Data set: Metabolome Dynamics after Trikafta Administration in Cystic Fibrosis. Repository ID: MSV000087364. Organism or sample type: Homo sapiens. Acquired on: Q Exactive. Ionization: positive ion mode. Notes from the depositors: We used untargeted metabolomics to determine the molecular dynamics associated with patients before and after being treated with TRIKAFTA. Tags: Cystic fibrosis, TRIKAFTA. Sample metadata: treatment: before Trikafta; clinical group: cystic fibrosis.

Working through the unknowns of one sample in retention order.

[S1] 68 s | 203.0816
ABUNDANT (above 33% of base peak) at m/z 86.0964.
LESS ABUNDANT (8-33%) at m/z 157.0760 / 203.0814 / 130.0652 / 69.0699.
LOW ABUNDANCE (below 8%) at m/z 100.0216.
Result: Composition C11H11N2O2+; not identified further. This ion alone may not settle the call. Some main peaks are unassigned, so the spectrum may be mixed.

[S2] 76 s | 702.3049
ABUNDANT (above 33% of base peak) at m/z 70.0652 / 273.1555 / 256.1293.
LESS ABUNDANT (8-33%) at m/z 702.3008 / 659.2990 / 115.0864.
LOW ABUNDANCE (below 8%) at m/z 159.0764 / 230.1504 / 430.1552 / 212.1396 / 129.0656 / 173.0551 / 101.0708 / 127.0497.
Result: By mass alone: 159.0764 C6H11N2O3+, 115.0864 C5H11N2O+, 70.0652 C4H8N+. Ranked ion formulas (unconfirmed): C26H48N5O17+, score 0.21. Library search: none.

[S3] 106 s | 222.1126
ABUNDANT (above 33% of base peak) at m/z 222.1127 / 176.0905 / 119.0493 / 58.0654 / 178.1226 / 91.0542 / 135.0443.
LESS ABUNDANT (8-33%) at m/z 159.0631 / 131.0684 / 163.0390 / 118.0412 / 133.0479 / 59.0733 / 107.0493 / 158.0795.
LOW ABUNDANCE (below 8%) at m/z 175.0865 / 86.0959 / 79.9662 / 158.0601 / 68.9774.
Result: Composition C12H16NO3+; not identified further.
Peak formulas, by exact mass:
  58.0654 C3H8N+
  86.0959 C5H12N+
  91.0542 C7H7+
  107.0493 C7H7O+
  118.0412 C8H6O+•
  119.0493 C8H7O+
  135.0443 C8H7O2+ (loss of C4H9NO)
  158.0601 C10H8NO+ (loss of C2H8O2)
  163.0390 C9H7O3+ (loss of C3H9N)
  178.1226 C11H16NO+ (loss of CO2)
  222.1127 C12H16NO3+ (precursor)

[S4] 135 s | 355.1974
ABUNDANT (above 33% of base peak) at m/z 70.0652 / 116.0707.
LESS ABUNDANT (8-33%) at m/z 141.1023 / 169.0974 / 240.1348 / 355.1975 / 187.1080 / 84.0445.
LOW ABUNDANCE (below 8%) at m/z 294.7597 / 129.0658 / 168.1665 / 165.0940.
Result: Likely CC(N)C(=O)N1CCCC1C(=O)NC(C)C(=O)N1CCCC1C(=O)O or a close isomer (C16H26N4O5, [M+H]+). Likely class: Polypeptides.
Structure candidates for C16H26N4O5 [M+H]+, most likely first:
  CC(N)C(=O)N1CCCC1C(=O)NC(C)C(=O)N1CCCC1C(=O)O (0.77)
  none of these (0.23)
Peak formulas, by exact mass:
  70.0652 C4H8N+
  84.0445 C4H6NO+
  116.0707 C5H10NO2+
  129.0658 C5H9N2O2+
  141.1023 C7H13N2O+
  169.0974 C8H13N2O2+
  187.1080 C8H15N2O3+
  240.1348 C11H18N3O3+
  355.1975 C16H27N4O5+ (precursor)

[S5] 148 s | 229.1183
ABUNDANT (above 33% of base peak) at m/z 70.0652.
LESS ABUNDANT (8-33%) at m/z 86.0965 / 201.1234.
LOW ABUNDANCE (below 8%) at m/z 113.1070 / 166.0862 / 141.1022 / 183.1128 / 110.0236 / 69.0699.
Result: Composition C10H17N2O4+; not identified further. A better scan would help confirm this.
Peak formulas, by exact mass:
  69.0699 C5H9+
  70.0652 C4H8N+
  86.0965 C5H12N+
  110.0236 C5H4NO2+
  113.1070 C6H13N2+
  141.1022 C7H13N2O+ (loss of C3H4O3)
  166.0862 C9H12NO2+ (loss of CH5NO2)
  183.1128 C9H15N2O2+ (loss of CH2O2)
  201.1234 C9H17N2O3+ (loss of CO)

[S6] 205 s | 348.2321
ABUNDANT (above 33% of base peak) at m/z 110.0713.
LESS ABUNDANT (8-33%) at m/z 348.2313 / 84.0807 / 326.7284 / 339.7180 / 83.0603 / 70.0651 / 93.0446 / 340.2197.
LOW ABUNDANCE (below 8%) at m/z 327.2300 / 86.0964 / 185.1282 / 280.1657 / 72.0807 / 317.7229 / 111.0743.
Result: By mass alone: 110.0713 C5H8N3+, 93.0446 C5H5N2+, 86.0964 C5H12N+, 84.0807 C5H10N+, 83.0603 C4H7N2+, 72.0807 C4H10N+, 70.0651 C4H8N+. Formula: undetermined. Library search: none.

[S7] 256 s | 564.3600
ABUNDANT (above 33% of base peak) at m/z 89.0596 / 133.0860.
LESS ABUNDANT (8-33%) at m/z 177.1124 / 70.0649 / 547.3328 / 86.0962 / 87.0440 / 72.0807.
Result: Likely dodecaethylene glycol, OCCOCCOCCOCCOCCOCCOCCOCCOCCOCCOCCOCCO (C24H50O13, [M+NH4]+). Likely class: Organooxygen compounds.
Structure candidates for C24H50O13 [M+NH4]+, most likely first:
  dodecaethylene glycol, OCCOCCOCCOCCOCCOCCOCCOCCOCCOCCOCCOCCO (0.74)
  none of these (0.26)
Peak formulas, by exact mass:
  87.0440 C4H7O2+
  89.0596 C4H9O2+
  133.0860 C6H13O3+
  177.1124 C8H17O4+
  547.3328 C24H51O13+ (loss of NH3)

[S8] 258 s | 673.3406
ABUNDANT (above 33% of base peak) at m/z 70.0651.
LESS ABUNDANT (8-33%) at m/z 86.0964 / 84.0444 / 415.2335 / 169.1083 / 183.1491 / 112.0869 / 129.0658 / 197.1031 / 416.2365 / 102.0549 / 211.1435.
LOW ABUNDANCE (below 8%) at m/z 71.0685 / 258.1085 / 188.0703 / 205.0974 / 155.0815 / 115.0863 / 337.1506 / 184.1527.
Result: Likely formula C32H45N7O9 ([M+H]+, ion C32H46N7O9+). What was isolated is the M+1 isotope of that ion.
